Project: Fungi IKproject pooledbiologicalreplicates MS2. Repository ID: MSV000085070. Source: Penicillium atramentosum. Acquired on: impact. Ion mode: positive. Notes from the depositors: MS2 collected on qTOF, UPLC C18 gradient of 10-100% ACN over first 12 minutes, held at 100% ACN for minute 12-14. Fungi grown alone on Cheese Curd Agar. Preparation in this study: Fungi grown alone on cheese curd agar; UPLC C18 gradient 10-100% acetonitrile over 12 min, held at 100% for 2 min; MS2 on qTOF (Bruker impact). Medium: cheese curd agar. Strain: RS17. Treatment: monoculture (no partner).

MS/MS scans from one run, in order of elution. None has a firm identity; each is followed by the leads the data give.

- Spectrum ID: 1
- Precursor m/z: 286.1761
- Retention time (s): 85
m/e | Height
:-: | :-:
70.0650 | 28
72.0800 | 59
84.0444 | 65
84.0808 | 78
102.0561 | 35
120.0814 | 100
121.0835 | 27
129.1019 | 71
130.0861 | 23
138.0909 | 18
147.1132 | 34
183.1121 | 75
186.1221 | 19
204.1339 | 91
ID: Likely formula C13H23N3O4 ([M+H]+, ion C13H24N3O4+). A better scan would help confirm this.
Peaks:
- 70.0650 = C4H8N+
- 72.0800 = C4H10N+
- 84.0444 = C4H6NO+
- 84.0808 = C5H10N+
- 102.0561 = C4H8NO2+
- 120.0814 = C8H10N+
- 129.1019 = C6H13N2O+
- 130.0861 = C6H12NO2+
- 138.0909 = C8H12NO+
- 147.1132 = C6H15N2O2+
- 183.1121 = C9H15N2O2+
- 204.1339 = C8H18N3O3+
Ranked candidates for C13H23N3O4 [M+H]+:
- 0.22 Gly-Pro-Ile, CCC(C)C(NC(=O)C1CCCN1C(=O)CN)C(=O)O
- 0.10 Gly-Pro-Leu, CC(C)CC(NC(=O)C1CCCN1C(=O)CN)C(=O)O
- 0.05 Ile-Pro-Gly, CCC(C)C(N)C(=O)N1CCCC1C(=O)NCC(=O)O
- 0.04 Pro-Gly-Ile, CCC(C)C(NC(=O)CNC(=O)C1CCCN1)C(=O)O
- 0.59 something else

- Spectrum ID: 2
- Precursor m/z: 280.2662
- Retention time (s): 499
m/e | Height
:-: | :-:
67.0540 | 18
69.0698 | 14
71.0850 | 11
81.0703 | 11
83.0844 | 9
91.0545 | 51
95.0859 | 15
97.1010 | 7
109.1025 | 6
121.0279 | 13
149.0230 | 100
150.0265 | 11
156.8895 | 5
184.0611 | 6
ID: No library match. No confident formula. By mass alone: 109.1025 C8H13+, 71.0850 C5H11+, 69.0698 C5H9+.

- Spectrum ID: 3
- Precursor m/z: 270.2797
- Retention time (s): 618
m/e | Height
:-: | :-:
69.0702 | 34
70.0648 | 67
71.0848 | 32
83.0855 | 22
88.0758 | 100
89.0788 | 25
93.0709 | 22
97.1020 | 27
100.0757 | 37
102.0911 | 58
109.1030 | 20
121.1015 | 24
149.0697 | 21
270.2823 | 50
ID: Likely formula C17H35NO ([M+H]+, ion C17H36NO+).
Peaks:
- 69.0702 = C5H9+
- 70.0648 = C4H8N+
- 71.0848 = C5H11+
- 83.0855 = C6H11+
- 88.0758 = C4H10NO+
- 93.0709 = C7H9+
- 97.1020 = C7H13+
- 100.0757 = C5H10NO+
- 102.0911 = C5H12NO+
- 121.1015 = C9H13+
- 270.2823 = C17H36NO+ (precursor)
